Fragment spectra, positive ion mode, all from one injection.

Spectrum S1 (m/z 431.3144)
Masse 109.0994 Int. 18, Masse 141.0902 Int. 41 C8H13O2+, Masse 145.0994 Int. 14, Masse 171.1148 Int. 17, Masse 185.1284 Int. 12, Masse 197.1345 Int. 12, Masse 201.1624 Int. 12, Masse 209.1542 Int. 10 C13H21O2+, Masse 211.1459 Int. 18, Masse 221.1569 Int. 12, Masse 253.1933 Int. 21, Masse 255.2091 Int. 10, Masse 271.2071 Int. 19, Masse 273.2225 Int. 15, Masse 283.2418 Int. 10 C21H31+, Masse 377.2846 Int. 13 C27H37O+ (loss of 3 H2O), Masse 395.2945 Int. 73 C27H39O2+ (loss of 2 H2O), Masse 396.2999 Int. 24, Masse 413.3035 Int. 100 C27H41O3+ (loss of H2O), Masse 414.3104 Int. 24, Masse 429.2591 Int. 17, Masse 431.3167 Int. 36 C27H43O4+ precursor
Annotation: Ion formula probably C27H43O4+. Another ion of the same compound would help confirm this. Estimated probability 0.71. It comes off at 269 s.

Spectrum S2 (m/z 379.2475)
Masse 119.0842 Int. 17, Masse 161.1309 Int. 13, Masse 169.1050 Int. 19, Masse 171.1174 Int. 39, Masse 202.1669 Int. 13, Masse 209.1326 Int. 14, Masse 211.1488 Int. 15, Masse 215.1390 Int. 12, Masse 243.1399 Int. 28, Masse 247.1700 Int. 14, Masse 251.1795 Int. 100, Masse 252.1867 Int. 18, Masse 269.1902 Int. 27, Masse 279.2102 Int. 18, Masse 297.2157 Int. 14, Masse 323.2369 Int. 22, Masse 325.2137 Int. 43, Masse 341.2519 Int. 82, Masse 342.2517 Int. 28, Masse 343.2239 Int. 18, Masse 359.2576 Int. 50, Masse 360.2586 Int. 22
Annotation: The ion is C22H35O5+. Another ion of the same compound would help confirm this. Some main peaks are unassigned, so the spectrum may be mixed. It comes off at 266 s.

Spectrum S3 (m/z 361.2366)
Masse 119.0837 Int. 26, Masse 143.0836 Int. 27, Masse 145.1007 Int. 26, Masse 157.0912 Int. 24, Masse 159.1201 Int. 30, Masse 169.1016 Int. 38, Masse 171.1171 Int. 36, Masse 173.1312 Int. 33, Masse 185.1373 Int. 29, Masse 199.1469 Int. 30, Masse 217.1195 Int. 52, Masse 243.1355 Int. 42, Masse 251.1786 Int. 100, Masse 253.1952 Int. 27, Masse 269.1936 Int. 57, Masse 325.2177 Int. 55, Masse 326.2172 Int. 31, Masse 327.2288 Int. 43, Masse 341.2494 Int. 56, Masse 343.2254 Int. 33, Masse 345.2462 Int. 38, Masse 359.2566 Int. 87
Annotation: The ion is C22H33O4+. Some main peaks are unassigned, so the spectrum may be mixed. It comes off at 266 s.

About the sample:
Organism or sample type: Mus musculus
Instrument: Bruker impact HD (Q-TOF)
Study design: Untargeted metabolomics of maternal and fetal samples from mice at embryonic day 15.5 in a maternal immune stimulation (MIA) pregnancy model.
Sample: time: embryonic day 15.5
Project: Maternal and fetal metabolites during MIA (mosue) E15.5
Accession: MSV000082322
